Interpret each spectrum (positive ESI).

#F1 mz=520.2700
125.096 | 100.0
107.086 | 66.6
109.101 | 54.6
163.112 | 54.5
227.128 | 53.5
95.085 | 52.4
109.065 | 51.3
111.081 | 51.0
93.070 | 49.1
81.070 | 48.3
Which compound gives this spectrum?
Low-mass fragments fit 109.101 C8H13+, 107.086 C8H11+, 95.085 C7H11+, 93.070 C7H9+, 81.070 C6H9+. Tentative formulas, best first: C31H38NO6+ (score 0.26, explains 100%). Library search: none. tR 3.1 min.

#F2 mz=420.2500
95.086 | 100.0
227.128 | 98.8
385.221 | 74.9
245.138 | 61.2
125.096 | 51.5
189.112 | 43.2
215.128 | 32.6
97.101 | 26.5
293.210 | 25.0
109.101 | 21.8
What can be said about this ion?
Low-mass fragments fit 109.101 C8H13+, 97.101 C7H13+, 95.086 C7H11+. Formula: undetermined. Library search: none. tR 3.1 min.

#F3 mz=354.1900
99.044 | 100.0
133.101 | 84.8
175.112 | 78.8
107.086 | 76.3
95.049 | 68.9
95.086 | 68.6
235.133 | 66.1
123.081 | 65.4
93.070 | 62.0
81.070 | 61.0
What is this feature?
Ion formula C18H28NO6+; adduct and structure open. This scan alone may not settle the call. tR 3.1 min.
Peak assignments: 235.133 C14H19O3+ loss of C4H9NO3; 175.112 C12H15O+ loss of C6H13NO5; 133.101 C10H13+; 123.081 C8H11O+; 107.086 C8H11+; 99.044 C5H7O2+; 95.086 C7H11+; 95.049 C6H7O+; 93.070 C7H9+; 81.070 C6H9+

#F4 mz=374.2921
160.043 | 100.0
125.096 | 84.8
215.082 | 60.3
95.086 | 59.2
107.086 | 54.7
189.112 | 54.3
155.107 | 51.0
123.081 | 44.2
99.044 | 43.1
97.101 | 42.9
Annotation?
Low-mass fragments fit 107.086 C8H11+, 97.101 C7H13+, 95.086 C7H11+. Formula: undetermined. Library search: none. tR 3.2 min.

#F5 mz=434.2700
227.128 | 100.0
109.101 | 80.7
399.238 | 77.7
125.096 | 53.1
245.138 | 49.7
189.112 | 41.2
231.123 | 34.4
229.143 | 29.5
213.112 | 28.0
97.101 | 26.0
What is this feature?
Low-mass fragments fit 109.101 C8H13+, 97.101 C7H13+. Formula: undetermined. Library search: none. tR 3.2 min.

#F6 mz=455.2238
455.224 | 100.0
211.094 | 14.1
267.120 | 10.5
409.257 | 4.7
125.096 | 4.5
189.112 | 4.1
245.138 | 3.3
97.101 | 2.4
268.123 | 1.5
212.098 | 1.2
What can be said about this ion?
Ion formula probably C21H36NaO9+. tR 3.1 min.
Peak assignments: 455.224 C21H36NaO9+ precursor; 267.120 C12H20NaO5+ loss of C9H16O4; 245.138 C12H21O5+; 211.094 C9H16NaO4+; 189.112 C9H17O4+; 125.096 C8H13O+; 97.101 C7H13+

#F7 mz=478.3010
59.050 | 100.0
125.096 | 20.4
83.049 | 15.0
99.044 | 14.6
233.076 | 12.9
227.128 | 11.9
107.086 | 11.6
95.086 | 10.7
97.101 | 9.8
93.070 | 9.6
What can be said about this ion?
C23H44NO9+; most likely C23H40O9 as [M+NH4]+. No structure assigned. tR 3.1 min.
Peak assignments: 227.128 C12H19O4+; 125.096 C8H13O+; 107.086 C8H11+; 99.044 C5H7O2+; 97.101 C7H13+; 95.086 C7H11+; 93.070 C7H9+; 83.049 C5H7O+; 59.050 C3H7O+

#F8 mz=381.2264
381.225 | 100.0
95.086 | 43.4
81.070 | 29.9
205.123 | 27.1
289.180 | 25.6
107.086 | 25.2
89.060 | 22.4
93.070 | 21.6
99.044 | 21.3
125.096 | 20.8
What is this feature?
A weak lead: MG 18:5;O2, C21H32O6, [M+H]+. This scan alone may not settle the call. tR 3.2 min.
Peak assignments: 381.225 C21H33O6+ precursor; 289.180 C18H25O3+ loss of C3H8O3; 205.123 C13H17O2+ loss of C8H16O4; 125.096 C8H13O+; 107.086 C8H11+; 99.044 C5H7O2+; 95.086 C7H11+; 93.070 C7H9+; 81.070 C6H9+

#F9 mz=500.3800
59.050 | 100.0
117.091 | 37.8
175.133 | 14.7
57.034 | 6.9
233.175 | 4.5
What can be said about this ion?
Likely PPG (8), CC(O)COC(C)COC(C)COC(C)COC(C)COC(C)COC(C)COC(C)CO (C24H50O9, [M+NH4]+). Class: Organooxygen compounds. tR 3.1 min.
Peak assignments: 233.175 C12H25O4+; 175.133 C9H19O3+; 117.091 C6H13O2+; 59.050 C3H7O+; 57.034 C3H5O+
Possible structures for C24H50O9 [M+NH4]+ (probability): PPG (8), CC(O)COC(C)COC(C)COC(C)COC(C)COC(C)COC(C)COC(C)CO: 0.72; CC(O)COC(C)COC(C)COC(C)COCC(C)OCC(C)OCC(C)OCC(C)O: 0.06; not listed: 0.22

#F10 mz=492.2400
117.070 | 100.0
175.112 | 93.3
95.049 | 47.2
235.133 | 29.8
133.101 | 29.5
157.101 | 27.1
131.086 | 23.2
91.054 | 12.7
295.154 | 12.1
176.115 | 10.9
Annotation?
C22H38NO11+; most likely C22H34O11 as [M+NH4]+. No structure assigned. tR 3.1 min.
Peak assignments: 295.154 C16H23O5+ loss of C6H15NO6; 235.133 C14H19O3+; 175.112 C12H15O+; 157.101 C12H13+; 133.101 C10H13+; 131.086 C10H11+; 117.070 C9H9+; 95.049 C6H7O+; 91.054 C7H7+

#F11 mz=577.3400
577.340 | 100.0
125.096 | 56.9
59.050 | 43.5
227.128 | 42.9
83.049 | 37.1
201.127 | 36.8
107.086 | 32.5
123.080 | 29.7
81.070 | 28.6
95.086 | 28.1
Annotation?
Ion formula C32H49O9+; adduct and structure open. This scan alone may not settle the call. tR 3.2 min.
Peak assignments: 577.340 C32H49O9+ precursor; 227.128 C12H19O4+; 201.127 C14H17O+; 125.096 C8H13O+; 123.080 C8H11O+; 107.086 C8H11+; 95.086 C7H11+; 83.049 C5H7O+; 81.070 C6H9+; 59.050 C3H7O+

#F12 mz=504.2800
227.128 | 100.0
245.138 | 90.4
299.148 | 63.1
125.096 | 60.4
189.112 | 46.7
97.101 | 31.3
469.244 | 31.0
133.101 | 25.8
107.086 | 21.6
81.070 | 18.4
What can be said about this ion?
Mass differences fit H2O + NH3 to 469.244. Low-mass fragments fit 133.101 C10H13+, 107.086 C8H11+, 97.101 C7H13+, 81.070 C6H9+. Tentative formulas, best first: C24H42NO10+ (score 0.46, explains 97%). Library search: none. tR 3.2 min.

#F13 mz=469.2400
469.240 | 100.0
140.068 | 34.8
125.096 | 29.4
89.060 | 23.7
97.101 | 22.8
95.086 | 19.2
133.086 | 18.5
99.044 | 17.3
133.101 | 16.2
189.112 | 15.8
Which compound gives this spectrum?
Ion formula probably C22H38NaO9+. tR 3.2 min.
Peak assignments: 469.240 C22H38NaO9+ precursor; 189.112 C9H17O4+; 133.101 C10H13+; 133.086 C6H13O3+; 125.096 C8H13O+; 99.044 C5H7O2+; 97.101 C7H13+; 95.086 C7H11+; 89.060 C4H9O2+

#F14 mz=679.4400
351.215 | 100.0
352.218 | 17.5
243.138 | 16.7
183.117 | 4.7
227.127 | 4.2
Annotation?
Tentative formulas, best first: C38H63O10+ (score 0.19, explains 97%). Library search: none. tR 3.2 min.

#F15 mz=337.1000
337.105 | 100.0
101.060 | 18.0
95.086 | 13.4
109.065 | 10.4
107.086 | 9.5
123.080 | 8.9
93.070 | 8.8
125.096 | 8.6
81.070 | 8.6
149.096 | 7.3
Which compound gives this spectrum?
Low-mass fragments fit 107.086 C8H11+, 95.086 C7H11+, 93.070 C7H9+, 81.070 C6H9+. Tentative formulas, best first: C20H18O3P+ (score 0.19, explains 91%). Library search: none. tR 3.2 min.

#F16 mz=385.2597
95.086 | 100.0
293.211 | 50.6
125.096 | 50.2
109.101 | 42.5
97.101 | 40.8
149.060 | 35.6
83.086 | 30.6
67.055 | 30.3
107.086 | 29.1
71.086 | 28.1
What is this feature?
Ion formula probably C21H37O6+. tR 3.0 min.
Peak assignments: 293.211 C18H29O3+ loss of C3H8O3; 149.060 C9H9O2+; 125.096 C8H13O+; 109.101 C8H13+; 107.086 C8H11+; 97.101 C7H13+; 95.086 C7H11+; 83.086 C6H11+; 71.086 C5H11+; 67.055 C5H7+

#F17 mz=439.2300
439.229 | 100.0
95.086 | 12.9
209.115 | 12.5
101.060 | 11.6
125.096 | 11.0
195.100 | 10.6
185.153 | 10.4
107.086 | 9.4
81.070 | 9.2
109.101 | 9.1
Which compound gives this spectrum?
C21H36NaO8+; most likely C21H36O8 as [M+Na]+. No structure assigned. This scan alone may not settle the call. tR 3.2 min.
Peak assignments: 439.229 C21H36NaO8+ precursor; 209.115 C10H18NaO3+; 195.100 C9H16NaO3+; 185.153 C11H21O2+; 125.096 C8H13O+; 109.101 C8H13+; 107.086 C8H11+; 101.060 C5H9O2+; 95.086 C7H11+; 81.070 C6H9+

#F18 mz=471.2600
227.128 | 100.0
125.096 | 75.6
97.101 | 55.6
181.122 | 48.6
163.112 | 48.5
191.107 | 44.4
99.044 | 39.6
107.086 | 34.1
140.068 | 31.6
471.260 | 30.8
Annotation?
Ion formula probably C24H39O9+. tR 3.1 min.
Peak assignments: 471.260 C24H39O9+ precursor; 227.128 C12H19O4+; 191.107 C12H15O2+; 181.122 C11H17O2+; 163.112 C11H15O+; 125.096 C8H13O+; 107.086 C8H11+; 99.044 C5H7O2+; 97.101 C7H13+

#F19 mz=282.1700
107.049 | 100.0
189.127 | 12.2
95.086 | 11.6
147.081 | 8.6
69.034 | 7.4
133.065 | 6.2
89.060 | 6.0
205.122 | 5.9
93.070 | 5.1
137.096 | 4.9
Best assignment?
C15H24NO4+; most likely C15H20O4 as [M+NH4]+. No structure assigned. tR 3.1 min.
Peak assignments: 205.122 C13H17O2+ loss of C2H7NO2; 189.127 C13H17O+ loss of C2H7NO3; 147.081 C10H11O+ loss of C5H13NO3; 137.096 C9H13O+ loss of C6H11NO3; 133.065 C9H9O+ loss of C6H15NO3; 107.049 C7H7O+ loss of C8H17NO3; 95.086 C7H11+ loss of C8H13NO4; 93.070 C7H9+ loss of C8H15NO4; 69.034 C4H5O+

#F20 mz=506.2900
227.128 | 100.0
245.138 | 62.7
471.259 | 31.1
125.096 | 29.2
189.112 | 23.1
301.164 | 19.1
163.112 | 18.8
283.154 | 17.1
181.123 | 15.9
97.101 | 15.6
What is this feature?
Low-mass fragments fit 97.101 C7H13+. Formula: undetermined. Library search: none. tR 3.1 min.

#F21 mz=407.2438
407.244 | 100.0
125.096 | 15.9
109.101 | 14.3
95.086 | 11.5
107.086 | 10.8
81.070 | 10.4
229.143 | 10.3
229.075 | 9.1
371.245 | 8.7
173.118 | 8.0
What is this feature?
Tentative formulas, best first: C23H35O6+ (score 0.52, explains 86%). Top candidate: [M+H]+ of C23H34O6. Assuming C23H35O6+: fragments: 229.143 C12H21O4+, 173.118 C9H17O3+, 125.096 C8H13O+, 109.101 C8H13+, 107.086 C8H11+, 95.086 C7H11+, 81.070 C6H9+. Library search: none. tR 3.2 min.

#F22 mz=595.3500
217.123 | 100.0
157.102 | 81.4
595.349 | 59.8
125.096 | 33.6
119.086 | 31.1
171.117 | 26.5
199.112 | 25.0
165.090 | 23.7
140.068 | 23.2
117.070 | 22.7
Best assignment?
Low-mass fragments fit 171.117 C13H15+, 157.102 C12H13+, 119.086 C9H11+, 117.070 C9H9+. Formula: undetermined. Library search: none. tR 3.0 min.

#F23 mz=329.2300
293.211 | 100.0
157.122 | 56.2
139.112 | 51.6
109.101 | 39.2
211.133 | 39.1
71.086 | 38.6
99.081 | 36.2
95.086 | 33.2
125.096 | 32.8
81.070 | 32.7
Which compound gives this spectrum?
C18H33O5+; most likely C18H32O5 as [M+H]+. No structure assigned. tR 3.1 min.
Peak assignments: 293.211 C18H29O3+ loss of 2 H2O; 211.133 C12H19O3+ loss of C6H14O2; 157.122 C9H17O2+ loss of C9H16O3; 139.112 C9H15O+ loss of C9H18O4; 125.096 C8H13O+; 109.101 C8H13+; 99.081 C6H11O+; 95.086 C7H11+; 81.070 C6H9+; 71.086 C5H11+

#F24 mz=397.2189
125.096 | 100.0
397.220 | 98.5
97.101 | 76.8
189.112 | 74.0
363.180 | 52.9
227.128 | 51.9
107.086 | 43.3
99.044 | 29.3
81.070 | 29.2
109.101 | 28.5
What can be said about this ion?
Low-mass fragments fit 109.101 C8H13+, 107.086 C8H11+, 97.101 C7H13+, 81.070 C6H9+. Tentative formulas, best first: C19H34NaO7+ (score 0.12, explains 100%). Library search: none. tR 3.1 min.

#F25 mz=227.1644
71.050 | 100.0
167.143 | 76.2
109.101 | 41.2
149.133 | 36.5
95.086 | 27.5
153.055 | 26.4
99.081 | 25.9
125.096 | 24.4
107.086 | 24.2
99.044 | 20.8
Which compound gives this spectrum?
C13H23O3+; most likely C13H22O3 as [M+H]+. No structure assigned. tR 3.0 min.
Peak assignments: 167.143 C11H19O+ loss of C2H4O2; 149.133 C11H17+ loss of C2H6O3; 125.096 C8H13O+ loss of C5H10O2; 109.101 C8H13+ loss of C5H10O3; 107.086 C8H11+ loss of C5H12O3; 99.081 C6H11O+ loss of C7H12O2; 99.044 C5H7O2+ loss of C8H16O; 95.086 C7H11+ loss of C6H12O3; 71.050 C4H7O+ loss of C9H16O2

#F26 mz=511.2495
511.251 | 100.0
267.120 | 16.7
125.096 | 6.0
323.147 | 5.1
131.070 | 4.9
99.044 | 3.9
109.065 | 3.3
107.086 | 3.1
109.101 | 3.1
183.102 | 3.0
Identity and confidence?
Ion formula probably C24H40NaO10+. Another ion of the same compound would help confirm this. tR 3.1 min.
Peak assignments: 511.251 C24H40NaO10+ precursor; 323.147 C15H24NaO6+ loss of C9H16O4; 267.120 C12H20NaO5+; 183.102 C10H15O3+; 131.070 C6H11O3+; 125.096 C8H13O+; 109.101 C8H13+; 109.065 C7H9O+; 107.086 C8H11+; 99.044 C5H7O2+

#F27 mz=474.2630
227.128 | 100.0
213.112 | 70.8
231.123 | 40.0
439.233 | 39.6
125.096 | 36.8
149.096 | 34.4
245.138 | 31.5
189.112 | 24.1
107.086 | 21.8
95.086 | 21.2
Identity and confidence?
Low-mass fragments fit 107.086 C8H11+, 95.086 C7H11+. Formula: undetermined. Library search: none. tR 3.2 min.

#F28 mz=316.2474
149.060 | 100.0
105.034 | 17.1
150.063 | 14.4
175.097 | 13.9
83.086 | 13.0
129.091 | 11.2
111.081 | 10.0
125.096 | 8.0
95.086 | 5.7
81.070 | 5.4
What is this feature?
Ion formula C17H34NO4+; adduct and structure open. This scan alone may not settle the call. tR 3.2 min.
Peak assignments: 175.097 C8H15O4+ loss of C9H19N; 149.060 C9H9O2+ loss of C8H25NO2; 129.091 C7H13O2+ loss of C10H21NO2; 125.096 C8H13O+ loss of C9H21NO3; 111.081 C7H11O+; 105.034 C7H5O+; 95.086 C7H11+; 83.086 C6H11+; 81.070 C6H9+

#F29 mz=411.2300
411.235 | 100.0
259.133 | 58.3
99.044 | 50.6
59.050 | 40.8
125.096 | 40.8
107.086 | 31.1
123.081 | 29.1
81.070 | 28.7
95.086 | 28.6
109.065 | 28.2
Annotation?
Low-mass fragments fit 107.086 C8H11+, 95.086 C7H11+, 81.070 C6H9+, 59.050 C3H7O+. Tentative formulas, best first: C22H36O5P+ (score 0.14, explains 100%). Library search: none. tR 3.1 min.

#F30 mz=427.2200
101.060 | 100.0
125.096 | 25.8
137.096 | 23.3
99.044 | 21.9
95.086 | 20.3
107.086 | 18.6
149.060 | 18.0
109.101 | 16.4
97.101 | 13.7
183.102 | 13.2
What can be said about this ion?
Low-mass fragments fit 109.101 C8H13+, 107.086 C8H11+, 97.101 C7H13+, 95.086 C7H11+. Tentative formulas, best first: C18H35O11+ (score 0.10, explains 92%). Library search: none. tR 3.2 min.

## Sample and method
Organism: Homo sapiens
Instrument: Q Exactive
Extract: ethanol-water (9:1)
Time: day 2
Method: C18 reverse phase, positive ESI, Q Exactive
Material: feces
